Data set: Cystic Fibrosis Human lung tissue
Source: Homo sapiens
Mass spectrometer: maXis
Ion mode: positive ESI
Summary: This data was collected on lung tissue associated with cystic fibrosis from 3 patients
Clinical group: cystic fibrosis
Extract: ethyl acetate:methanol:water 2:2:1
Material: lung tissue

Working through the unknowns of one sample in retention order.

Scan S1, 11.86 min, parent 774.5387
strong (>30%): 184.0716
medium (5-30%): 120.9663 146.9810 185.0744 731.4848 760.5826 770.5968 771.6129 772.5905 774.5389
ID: Tentative composition C45H77NO7P+. A better scan would help confirm this.

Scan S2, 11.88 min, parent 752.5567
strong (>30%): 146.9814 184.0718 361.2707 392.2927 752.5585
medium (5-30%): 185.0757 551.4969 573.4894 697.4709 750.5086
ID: Composition C43H79NO7P+; not identified further. Class: Glycerophospholipids.
Fragment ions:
  m/z 752.5585 C43H79NO7P+ (precursor)
  m/z 573.4894 C37H65O4+

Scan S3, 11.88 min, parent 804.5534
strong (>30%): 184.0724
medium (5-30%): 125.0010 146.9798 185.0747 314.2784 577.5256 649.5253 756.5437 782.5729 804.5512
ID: C46H79NO8P+; most likely C46H78NO8P as [M+H]+. No structure assigned. A better scan would help confirm this.

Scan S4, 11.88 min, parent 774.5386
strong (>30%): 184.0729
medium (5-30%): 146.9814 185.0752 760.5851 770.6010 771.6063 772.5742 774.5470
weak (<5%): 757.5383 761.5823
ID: Tentative composition C45H77NO7P+. Class: Glycerophospholipids. A better scan would help confirm this.

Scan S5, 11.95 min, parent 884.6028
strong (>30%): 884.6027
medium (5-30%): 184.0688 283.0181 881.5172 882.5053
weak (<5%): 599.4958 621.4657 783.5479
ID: Tentative composition C46H87NNaO13+. A better scan would help confirm this.

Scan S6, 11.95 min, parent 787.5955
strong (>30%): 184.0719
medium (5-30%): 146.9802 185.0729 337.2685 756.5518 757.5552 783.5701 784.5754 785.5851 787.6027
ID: Composition C44H85NO8P+; not identified further. The selected precursor is its M+1 isotope peak.

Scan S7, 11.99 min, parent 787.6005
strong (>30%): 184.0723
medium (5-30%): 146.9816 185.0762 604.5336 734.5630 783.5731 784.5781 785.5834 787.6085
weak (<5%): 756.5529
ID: Composition C44H85NO8P+; not identified further. Class: Glycerophospholipids. The selected precursor is its M+1 isotope peak.

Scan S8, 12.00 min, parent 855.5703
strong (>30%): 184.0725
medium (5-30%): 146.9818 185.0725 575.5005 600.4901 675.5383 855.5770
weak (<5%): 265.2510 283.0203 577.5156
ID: Likely the lipid PC 42:10 (C50H80NO8P, [M+H]+). The selected precursor is its M+1 isotope peak.
